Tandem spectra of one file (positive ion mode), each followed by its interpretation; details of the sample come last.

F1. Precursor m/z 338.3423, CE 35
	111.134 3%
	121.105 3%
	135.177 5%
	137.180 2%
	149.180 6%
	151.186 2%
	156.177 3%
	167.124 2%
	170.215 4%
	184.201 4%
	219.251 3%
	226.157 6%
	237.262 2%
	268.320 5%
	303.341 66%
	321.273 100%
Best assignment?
Ion formula C22H44NO+; adduct and structure open. This scan alone may not settle the call. Some main peaks are unassigned, so the spectrum may be mixed. tR 2450 s.

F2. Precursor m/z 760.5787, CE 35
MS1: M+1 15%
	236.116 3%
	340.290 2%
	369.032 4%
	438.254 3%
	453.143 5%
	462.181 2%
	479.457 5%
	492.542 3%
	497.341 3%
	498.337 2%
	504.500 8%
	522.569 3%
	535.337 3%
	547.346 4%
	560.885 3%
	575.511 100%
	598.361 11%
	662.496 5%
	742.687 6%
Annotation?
Tentative composition C42H83NO8P+. This scan alone may not settle the call. tR 2450 s.

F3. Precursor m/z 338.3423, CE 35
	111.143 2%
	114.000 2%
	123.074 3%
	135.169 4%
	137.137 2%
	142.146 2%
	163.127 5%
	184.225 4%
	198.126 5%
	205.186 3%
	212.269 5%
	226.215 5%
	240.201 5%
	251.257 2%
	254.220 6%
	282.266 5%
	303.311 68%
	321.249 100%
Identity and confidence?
Ion formula C22H44NO+; adduct and structure open. This scan alone may not settle the call. Some main peaks are unassigned, so the spectrum may be mixed. tR 2452 s.

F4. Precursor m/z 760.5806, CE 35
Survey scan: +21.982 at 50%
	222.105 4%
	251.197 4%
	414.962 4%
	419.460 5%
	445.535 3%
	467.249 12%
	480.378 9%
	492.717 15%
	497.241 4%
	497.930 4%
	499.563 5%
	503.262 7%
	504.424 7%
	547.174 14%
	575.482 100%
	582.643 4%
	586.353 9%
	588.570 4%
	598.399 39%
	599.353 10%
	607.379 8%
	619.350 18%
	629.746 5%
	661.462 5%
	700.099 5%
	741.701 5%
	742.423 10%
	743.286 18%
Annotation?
Tentative composition C42H83NO8P+. This scan alone may not settle the call. Some main peaks are unassigned, so the spectrum may be mixed. tR 2452 s.

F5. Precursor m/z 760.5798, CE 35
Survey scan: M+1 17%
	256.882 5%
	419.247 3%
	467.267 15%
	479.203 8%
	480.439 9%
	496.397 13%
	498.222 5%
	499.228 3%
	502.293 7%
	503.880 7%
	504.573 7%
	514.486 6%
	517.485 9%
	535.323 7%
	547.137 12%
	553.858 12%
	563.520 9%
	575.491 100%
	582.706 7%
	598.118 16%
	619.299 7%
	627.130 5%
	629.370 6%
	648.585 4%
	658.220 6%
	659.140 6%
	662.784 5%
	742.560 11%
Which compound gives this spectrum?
Tentative composition C42H83NO8P+. This scan alone may not settle the call. tR 2454 s.

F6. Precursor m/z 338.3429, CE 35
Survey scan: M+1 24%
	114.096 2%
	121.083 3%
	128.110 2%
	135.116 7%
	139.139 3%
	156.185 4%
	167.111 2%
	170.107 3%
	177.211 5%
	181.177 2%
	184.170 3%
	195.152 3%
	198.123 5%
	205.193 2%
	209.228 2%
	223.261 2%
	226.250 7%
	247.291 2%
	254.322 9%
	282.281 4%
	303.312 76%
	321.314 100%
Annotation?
Tentative composition C22H44NO+. tR 2454 s.
Annotated peaks: m/z 321.314 C22H41O+; m/z 282.281 C18H36NO+; m/z 135.116 C10H15+

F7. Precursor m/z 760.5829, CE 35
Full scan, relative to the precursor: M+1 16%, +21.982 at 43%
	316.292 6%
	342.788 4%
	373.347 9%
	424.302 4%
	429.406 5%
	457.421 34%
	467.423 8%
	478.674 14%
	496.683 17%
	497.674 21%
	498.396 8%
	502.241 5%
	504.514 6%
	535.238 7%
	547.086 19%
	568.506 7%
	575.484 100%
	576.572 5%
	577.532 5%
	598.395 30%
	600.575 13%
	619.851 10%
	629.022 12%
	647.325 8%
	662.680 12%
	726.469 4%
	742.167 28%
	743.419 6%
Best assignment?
Tentative composition C42H83NO8P+. This scan alone may not settle the call. Some main peaks are unassigned, so the spectrum may be mixed. tR 2456 s.

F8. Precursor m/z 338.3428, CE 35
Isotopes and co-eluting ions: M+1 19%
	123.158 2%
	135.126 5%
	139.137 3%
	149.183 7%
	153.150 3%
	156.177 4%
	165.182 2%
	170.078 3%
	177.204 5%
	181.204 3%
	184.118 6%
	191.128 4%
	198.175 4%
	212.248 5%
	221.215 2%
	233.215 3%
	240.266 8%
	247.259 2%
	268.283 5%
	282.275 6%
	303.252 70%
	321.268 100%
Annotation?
Tentative composition C22H44NO+. This scan alone may not settle the call. Some main peaks are unassigned, so the spectrum may be mixed. tR 2457 s.

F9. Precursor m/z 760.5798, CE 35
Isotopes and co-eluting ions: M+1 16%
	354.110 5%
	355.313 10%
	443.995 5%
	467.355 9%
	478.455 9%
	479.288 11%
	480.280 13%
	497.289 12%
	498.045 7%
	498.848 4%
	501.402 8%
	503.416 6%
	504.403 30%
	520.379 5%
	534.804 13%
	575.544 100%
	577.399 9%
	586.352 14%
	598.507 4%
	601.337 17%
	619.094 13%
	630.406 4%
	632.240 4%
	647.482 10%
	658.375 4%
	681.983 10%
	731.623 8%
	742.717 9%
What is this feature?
Tentative composition C42H83NO8P+. This scan alone may not settle the call. tR 2458 s.

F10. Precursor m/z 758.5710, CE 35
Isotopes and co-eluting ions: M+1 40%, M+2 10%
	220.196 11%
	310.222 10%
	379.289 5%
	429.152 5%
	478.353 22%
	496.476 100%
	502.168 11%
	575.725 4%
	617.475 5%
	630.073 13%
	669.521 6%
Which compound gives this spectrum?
Tentative composition C42H81NO8P+. tR 2459 s.
Annotated peaks: m/z 669.521 C39H74O6P+; m/z 496.476 C31H62NO3+; m/z 478.353 C28H48NO5+

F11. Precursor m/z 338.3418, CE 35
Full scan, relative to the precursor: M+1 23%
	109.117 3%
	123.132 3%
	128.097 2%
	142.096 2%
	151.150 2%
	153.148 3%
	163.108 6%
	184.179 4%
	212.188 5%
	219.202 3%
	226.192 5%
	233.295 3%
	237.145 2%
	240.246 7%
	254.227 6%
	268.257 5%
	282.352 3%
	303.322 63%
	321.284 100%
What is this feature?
Tentative composition C22H44NO+. This scan alone may not settle the call. Some main peaks are unassigned, so the spectrum may be mixed. tR 2459 s.

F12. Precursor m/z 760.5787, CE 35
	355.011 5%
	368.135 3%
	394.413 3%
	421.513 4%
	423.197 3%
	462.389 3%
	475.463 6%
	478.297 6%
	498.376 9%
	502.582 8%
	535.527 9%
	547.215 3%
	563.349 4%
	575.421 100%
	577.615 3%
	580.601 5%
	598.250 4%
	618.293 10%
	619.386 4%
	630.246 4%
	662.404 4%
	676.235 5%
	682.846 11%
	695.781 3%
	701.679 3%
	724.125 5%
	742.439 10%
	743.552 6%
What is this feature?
Tentative composition C42H83NO8P+. This scan alone may not settle the call. Some main peaks are unassigned, so the spectrum may be mixed. tR 2459 s.

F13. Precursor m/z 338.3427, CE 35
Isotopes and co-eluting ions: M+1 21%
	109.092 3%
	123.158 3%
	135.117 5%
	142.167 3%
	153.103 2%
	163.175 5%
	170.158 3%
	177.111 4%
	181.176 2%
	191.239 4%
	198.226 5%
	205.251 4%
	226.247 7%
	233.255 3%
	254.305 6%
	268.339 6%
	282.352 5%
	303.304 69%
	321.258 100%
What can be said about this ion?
Ion formula C22H44NO+; adduct and structure open. This scan alone may not settle the call. Some main peaks are unassigned, so the spectrum may be mixed. tR 2461 s.

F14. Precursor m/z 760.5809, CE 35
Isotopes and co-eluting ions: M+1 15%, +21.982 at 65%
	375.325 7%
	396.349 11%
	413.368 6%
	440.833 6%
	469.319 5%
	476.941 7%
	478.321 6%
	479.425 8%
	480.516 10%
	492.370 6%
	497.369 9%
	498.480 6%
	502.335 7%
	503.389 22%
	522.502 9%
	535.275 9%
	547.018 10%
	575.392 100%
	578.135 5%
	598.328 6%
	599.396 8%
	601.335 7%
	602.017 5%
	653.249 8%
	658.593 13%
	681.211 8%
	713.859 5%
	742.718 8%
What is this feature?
Tentatively the lipid PE 37:1 (C42H82NO8P, [M+H]+). This scan alone may not settle the call. tR 2461 s.
Annotated peaks: m/z 480.516 C32H66NO+; m/z 479.425 C27H60O4P+; m/z 396.349 C24H46NO3+; m/z 375.325 C25H43O2+

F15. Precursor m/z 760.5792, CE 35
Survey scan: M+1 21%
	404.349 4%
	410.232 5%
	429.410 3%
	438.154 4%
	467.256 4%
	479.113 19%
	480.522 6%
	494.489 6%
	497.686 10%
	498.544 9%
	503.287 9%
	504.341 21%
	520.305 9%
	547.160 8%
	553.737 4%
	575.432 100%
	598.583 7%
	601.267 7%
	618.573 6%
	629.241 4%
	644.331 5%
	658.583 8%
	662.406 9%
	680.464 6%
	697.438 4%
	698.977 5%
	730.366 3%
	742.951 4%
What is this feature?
Tentatively the lipid PE 37:1 (C42H82NO8P, [M+H]+). This scan alone may not settle the call. tR 2463 s.
Annotated peaks: m/z 520.305 C25H47NO8P+; m/z 504.341 C26H51NO6P+

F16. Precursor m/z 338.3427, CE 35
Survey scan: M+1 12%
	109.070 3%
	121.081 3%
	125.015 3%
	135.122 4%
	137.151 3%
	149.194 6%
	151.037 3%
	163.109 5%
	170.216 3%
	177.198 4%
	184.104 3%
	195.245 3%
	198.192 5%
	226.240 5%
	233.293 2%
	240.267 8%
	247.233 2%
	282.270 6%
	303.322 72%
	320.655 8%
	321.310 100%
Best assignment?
Ion formula C22H44NO+; adduct and structure open. This scan alone may not settle the call. Some main peaks are unassigned, so the spectrum may be mixed. tR 2463 s.

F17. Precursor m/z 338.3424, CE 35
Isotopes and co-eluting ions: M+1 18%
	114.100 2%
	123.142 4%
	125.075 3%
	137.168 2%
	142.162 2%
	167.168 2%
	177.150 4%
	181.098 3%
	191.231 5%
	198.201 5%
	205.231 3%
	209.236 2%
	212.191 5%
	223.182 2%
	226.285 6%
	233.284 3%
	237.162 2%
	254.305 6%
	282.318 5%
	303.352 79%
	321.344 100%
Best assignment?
Tentative composition C22H44NO+. This scan alone may not settle the call. Some main peaks are unassigned, so the spectrum may be mixed. tR 2465 s.

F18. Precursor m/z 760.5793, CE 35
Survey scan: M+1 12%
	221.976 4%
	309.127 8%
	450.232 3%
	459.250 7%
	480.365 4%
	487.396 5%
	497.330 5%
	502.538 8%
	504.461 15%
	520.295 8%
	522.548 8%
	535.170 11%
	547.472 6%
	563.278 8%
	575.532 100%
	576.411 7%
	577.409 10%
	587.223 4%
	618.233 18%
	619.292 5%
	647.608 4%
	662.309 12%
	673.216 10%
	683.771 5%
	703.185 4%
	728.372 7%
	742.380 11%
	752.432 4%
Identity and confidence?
Tentatively the lipid PE 37:1 (C42H82NO8P, [M+H]+). This scan alone may not settle the call. tR 2465 s.
Annotated peaks: m/z 547.472 C35H63O4+; m/z 504.461 C29H62NO5+; m/z 502.538 C35H68N+

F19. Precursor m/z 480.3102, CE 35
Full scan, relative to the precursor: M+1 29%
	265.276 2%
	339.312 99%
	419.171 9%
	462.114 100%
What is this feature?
Tentative composition C23H47NO7P+. Some main peaks are unassigned, so the spectrum may be mixed. tR 2465 s.

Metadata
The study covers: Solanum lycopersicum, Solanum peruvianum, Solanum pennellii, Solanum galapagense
Mass spectrometer: LTQ-FT (Thermo Fisher Scientific)
Sample metadata: organism: Solanum pimpinellifolium; cultivar: LA1589; tissue: fruit
Data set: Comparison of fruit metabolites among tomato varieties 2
